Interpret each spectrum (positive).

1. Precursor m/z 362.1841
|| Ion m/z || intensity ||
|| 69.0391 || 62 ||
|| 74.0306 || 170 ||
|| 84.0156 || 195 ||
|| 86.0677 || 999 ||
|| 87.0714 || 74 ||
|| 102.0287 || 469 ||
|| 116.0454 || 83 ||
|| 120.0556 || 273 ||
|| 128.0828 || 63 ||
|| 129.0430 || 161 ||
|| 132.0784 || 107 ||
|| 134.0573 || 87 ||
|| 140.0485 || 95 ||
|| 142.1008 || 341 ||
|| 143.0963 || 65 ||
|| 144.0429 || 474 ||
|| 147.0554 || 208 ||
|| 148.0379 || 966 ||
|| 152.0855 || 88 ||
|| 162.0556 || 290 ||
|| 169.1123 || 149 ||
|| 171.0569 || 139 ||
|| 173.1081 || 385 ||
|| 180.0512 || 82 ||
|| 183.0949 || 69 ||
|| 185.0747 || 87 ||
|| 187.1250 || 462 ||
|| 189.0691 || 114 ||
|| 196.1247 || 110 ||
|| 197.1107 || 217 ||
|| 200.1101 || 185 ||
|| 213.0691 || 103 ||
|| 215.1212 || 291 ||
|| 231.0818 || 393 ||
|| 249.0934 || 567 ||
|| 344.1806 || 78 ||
Fragments with one fitting formula: 120.0556 C6H6N3+. No formula scored well. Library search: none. Retention time: 1.0 min.

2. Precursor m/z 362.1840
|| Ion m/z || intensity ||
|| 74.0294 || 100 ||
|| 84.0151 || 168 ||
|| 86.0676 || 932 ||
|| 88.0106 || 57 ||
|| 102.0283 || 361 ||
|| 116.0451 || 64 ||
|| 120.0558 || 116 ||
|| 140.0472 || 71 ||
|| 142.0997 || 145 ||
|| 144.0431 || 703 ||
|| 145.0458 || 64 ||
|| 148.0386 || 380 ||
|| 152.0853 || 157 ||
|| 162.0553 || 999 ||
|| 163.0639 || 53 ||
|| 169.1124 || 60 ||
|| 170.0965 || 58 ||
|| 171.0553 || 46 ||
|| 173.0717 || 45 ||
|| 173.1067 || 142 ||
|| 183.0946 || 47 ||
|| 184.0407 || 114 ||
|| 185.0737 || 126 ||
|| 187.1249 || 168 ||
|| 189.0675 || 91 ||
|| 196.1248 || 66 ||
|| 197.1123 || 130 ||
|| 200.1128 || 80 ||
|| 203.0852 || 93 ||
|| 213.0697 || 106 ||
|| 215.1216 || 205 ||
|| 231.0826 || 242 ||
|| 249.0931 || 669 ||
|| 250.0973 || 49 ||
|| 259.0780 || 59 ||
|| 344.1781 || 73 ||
Fragments with one fitting formula: 173.1067 C11H13N2+, 170.0965 C12H12N+. No formula scored well. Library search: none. Retention time: 1.1 min.

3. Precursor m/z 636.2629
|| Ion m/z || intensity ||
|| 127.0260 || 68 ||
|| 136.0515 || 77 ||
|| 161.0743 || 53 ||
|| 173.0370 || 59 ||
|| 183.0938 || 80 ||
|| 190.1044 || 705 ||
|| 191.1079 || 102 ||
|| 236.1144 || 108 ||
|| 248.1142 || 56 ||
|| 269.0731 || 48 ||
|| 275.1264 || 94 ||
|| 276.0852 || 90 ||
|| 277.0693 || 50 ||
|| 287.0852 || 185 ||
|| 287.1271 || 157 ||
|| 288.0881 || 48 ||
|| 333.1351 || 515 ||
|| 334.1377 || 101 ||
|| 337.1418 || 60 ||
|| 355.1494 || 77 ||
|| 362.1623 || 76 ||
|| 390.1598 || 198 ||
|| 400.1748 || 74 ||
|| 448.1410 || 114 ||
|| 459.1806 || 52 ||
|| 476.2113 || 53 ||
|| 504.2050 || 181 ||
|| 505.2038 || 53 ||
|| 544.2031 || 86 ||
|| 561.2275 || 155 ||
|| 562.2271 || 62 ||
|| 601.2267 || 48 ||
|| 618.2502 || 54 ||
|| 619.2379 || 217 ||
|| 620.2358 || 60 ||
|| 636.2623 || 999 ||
Losses from the precursor: C2H5NO2 to 561.2275. No formula scored well. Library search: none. Retention time: 1.1 min.

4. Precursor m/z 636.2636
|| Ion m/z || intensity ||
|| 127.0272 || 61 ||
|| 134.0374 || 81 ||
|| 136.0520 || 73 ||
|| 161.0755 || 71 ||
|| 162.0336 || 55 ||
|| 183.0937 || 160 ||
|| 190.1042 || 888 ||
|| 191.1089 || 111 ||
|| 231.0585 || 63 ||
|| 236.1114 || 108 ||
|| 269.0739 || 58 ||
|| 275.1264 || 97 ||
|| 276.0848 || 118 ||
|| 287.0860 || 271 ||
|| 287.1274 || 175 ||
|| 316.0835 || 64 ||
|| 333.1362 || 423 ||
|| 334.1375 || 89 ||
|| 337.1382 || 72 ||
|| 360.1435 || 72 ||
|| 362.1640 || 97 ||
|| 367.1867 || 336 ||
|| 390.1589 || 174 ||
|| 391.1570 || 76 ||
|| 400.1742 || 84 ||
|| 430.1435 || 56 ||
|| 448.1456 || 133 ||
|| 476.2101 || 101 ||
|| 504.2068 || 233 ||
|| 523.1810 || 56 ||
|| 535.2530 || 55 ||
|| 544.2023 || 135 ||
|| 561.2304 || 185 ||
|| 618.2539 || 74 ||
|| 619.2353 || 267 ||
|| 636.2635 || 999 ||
Losses from the precursor: NH3 to 619.2353, C2H5NO2 to 561.2304. No formula scored well. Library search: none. Retention time: 1.1 min.

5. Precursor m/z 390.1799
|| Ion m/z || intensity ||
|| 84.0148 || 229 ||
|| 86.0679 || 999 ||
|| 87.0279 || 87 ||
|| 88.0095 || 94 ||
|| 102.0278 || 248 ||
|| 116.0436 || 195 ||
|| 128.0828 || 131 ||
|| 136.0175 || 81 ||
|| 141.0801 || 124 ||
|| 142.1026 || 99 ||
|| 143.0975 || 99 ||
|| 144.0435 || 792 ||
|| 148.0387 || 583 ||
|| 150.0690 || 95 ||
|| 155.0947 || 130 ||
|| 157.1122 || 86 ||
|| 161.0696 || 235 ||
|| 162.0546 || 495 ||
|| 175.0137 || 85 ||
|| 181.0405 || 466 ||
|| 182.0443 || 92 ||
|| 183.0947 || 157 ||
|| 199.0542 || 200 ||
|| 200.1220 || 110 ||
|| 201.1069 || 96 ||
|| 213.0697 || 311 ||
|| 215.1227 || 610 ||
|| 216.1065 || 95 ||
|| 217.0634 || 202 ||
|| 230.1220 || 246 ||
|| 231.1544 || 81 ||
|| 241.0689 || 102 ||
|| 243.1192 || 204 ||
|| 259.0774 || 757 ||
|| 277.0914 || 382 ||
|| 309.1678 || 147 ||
No formula scored well. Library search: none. Retention time: 1.2 min.

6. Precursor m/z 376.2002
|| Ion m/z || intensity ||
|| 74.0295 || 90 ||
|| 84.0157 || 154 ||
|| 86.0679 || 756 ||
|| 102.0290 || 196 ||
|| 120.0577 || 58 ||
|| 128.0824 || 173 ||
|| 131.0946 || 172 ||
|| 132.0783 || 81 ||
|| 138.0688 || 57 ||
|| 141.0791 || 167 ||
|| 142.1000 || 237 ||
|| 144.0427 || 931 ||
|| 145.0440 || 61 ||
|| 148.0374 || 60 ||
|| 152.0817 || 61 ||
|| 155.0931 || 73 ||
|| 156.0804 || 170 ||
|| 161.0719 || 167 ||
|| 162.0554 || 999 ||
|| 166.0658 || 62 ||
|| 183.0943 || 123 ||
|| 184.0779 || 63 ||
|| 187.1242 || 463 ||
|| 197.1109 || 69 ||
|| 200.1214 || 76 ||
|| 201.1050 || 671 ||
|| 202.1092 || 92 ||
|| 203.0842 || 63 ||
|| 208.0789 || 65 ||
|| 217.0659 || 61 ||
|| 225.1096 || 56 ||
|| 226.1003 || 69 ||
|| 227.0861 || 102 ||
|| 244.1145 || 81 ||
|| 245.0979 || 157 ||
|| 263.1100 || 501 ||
Fragments with one fitting formula: 156.0804 C11H10N+, 152.0817 C7H10N3O+. No formula scored well. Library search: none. Retention time: 1.4 min.

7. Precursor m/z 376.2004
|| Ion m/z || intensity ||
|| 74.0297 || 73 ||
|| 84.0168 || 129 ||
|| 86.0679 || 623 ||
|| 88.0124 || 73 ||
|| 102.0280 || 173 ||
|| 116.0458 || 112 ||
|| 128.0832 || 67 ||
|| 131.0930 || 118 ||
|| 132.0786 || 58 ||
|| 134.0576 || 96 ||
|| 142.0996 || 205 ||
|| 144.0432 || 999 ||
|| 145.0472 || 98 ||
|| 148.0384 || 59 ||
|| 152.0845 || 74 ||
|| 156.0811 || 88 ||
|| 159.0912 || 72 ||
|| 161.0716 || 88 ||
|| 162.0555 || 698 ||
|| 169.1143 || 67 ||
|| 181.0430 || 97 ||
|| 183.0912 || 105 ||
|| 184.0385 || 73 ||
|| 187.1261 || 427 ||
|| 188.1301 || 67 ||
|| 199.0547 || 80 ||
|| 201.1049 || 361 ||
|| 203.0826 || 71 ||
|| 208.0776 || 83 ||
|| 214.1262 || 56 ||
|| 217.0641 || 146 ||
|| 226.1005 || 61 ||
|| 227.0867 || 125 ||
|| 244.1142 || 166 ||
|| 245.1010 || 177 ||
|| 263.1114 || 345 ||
Fragments with one fitting formula: 159.0912 C10H11N2+, 156.0811 C11H10N+. No formula scored well. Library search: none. Retention time: 1.4 min.

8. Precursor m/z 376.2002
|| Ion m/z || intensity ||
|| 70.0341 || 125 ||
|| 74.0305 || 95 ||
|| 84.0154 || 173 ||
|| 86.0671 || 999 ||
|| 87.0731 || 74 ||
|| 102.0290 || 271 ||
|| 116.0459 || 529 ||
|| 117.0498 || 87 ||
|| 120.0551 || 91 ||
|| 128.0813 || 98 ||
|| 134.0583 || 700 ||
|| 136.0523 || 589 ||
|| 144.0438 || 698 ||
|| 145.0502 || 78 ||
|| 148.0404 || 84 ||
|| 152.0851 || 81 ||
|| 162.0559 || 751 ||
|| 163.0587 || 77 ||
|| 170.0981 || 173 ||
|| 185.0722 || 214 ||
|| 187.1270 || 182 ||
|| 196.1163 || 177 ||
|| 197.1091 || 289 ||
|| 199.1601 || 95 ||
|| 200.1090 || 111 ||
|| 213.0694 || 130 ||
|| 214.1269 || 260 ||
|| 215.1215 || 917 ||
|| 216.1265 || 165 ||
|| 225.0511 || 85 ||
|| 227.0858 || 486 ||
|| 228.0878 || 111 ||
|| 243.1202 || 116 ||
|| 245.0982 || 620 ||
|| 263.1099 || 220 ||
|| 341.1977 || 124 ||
Fragments with one fitting formula: 128.0813 C5H10N3O+, 120.0551 C6H6N3+. No formula scored well. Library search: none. Retention time: 1.7 min.

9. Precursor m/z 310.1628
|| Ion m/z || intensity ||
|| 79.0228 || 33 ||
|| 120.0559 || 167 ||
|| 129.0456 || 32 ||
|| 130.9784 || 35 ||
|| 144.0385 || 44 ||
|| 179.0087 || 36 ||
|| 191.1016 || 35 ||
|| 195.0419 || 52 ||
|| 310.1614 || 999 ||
No formula scored well. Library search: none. Retention time: 1.9 min.

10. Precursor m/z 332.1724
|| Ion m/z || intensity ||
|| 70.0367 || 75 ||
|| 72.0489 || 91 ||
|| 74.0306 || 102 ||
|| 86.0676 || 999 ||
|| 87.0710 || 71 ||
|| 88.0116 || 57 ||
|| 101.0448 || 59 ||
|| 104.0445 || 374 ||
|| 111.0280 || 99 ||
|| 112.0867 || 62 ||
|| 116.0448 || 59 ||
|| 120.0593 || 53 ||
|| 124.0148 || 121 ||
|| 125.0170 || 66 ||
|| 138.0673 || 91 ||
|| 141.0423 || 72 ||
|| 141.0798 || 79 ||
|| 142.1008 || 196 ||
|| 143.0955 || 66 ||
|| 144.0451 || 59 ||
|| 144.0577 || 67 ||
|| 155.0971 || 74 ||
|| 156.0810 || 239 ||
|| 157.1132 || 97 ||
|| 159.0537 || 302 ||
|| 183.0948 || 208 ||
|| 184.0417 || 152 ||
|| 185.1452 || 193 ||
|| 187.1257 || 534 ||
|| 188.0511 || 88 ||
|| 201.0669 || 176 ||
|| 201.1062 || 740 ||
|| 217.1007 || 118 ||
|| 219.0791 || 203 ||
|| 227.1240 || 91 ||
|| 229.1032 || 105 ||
Fragments with one fitting formula: 156.0810 C11H10N+, 112.0867 C5H10N3+. No formula scored well. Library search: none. Retention time: 2.0 min.

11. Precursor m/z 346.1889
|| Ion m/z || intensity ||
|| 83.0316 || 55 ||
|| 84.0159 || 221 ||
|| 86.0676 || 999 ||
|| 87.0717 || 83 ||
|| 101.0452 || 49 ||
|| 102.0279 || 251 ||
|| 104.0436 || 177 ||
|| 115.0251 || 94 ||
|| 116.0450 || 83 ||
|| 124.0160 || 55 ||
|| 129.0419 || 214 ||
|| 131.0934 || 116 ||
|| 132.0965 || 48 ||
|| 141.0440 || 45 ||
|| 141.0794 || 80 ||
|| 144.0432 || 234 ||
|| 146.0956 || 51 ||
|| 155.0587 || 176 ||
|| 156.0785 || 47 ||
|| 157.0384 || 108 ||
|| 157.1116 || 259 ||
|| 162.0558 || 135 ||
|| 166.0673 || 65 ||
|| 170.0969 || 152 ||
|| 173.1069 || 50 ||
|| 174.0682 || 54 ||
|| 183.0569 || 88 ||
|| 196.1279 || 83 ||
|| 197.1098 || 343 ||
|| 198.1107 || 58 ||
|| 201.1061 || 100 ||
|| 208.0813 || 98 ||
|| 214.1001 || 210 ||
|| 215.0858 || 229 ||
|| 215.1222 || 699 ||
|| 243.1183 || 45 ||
Fragments with one fitting formula: 173.1069 C11H13N2+, 170.0969 C12H12N+, 146.0956 C10H12N+. No formula scored well. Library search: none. Retention time: 2.1 min.

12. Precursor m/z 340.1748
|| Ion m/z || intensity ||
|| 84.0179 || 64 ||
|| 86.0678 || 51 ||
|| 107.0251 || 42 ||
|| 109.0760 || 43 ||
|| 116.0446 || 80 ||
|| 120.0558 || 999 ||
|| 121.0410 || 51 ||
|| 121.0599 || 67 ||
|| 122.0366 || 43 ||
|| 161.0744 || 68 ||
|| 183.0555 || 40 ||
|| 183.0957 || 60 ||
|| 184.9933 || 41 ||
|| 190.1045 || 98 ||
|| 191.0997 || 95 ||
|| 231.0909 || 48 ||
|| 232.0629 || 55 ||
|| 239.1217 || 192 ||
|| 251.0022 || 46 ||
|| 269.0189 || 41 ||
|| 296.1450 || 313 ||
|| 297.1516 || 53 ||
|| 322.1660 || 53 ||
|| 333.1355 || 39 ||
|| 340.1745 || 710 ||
Ranked ion formulas (unconfirmed): C13H30N3O3S2+ (score 0.09, explains 57%). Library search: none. Retention time: 2.1 min.

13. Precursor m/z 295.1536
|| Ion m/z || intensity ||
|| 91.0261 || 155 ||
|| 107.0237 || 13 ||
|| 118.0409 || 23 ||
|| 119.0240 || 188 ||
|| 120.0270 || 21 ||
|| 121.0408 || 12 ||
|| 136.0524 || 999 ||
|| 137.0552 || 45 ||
Ranked ion formulas (unconfirmed): C16H23O5+ (score 0.22, explains 45%). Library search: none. Retention time: 2.1 min.

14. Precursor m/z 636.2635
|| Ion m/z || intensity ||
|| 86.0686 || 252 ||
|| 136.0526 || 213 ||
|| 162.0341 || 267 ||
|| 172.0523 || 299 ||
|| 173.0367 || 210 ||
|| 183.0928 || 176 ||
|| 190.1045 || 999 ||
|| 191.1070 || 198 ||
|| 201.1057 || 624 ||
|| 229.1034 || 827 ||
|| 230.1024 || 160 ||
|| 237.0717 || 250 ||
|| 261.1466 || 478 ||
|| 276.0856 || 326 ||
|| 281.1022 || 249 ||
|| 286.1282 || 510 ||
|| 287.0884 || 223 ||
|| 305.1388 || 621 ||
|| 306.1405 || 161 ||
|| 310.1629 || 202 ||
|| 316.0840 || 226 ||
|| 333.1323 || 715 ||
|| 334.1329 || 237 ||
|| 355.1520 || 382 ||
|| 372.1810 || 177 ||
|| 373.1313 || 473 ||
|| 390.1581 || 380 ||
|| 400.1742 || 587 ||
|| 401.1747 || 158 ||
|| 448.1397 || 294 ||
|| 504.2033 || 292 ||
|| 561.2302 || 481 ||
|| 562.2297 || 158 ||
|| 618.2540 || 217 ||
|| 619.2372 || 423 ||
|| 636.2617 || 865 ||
Losses from the precursor: NH3 to 619.2372, C2H5NO2 to 561.2302. No formula scored well. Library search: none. Retention time: 2.1 min.

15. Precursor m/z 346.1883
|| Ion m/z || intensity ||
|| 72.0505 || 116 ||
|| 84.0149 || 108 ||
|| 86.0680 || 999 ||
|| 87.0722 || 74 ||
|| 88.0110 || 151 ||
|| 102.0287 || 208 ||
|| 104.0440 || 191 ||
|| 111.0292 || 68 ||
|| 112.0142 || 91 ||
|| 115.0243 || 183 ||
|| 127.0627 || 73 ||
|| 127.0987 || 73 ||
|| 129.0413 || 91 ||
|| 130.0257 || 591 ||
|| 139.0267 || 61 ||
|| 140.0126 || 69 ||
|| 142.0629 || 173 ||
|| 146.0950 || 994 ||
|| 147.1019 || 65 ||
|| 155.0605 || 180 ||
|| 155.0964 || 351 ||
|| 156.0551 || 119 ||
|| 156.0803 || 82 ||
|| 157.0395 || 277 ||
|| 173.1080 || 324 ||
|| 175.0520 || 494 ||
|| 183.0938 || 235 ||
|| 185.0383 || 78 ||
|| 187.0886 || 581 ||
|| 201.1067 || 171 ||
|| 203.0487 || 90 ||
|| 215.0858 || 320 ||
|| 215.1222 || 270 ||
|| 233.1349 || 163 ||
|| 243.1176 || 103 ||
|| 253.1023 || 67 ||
Fragments with one fitting formula: 156.0803 C11H10N+, 156.0551 C9H6N3+, 147.1019 C7H15O3+. No formula scored well. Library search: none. Retention time: 2.3 min.

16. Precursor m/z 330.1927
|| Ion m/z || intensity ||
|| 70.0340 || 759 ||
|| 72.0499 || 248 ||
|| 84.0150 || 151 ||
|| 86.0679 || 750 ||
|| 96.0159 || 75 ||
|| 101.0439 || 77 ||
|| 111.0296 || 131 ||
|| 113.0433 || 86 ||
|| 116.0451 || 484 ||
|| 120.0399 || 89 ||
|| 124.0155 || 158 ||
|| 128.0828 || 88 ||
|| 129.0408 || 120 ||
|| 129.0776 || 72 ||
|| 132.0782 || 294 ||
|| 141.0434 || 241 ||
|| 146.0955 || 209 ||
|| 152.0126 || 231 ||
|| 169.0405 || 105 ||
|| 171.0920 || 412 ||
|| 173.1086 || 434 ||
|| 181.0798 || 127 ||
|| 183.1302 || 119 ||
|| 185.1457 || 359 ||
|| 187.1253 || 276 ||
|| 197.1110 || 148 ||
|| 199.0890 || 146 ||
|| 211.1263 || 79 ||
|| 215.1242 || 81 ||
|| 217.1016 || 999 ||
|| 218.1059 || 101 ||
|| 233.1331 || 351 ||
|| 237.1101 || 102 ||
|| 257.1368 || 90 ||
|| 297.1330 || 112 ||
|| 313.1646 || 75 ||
Fragments with one fitting formula: 171.0920 C11H11N2+. No formula scored well. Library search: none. Retention time: 2.3 min.

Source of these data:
Source: Rhodofomes cajanderi
MS platform: impact HD
Setting: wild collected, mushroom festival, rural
Material: mushroom fruiting body tissue
Extract: methanol
Project: Mount Pisgah Mushrooms 2019 Samples
Keywords: Mushrooms, Mount Pisgah
Accession: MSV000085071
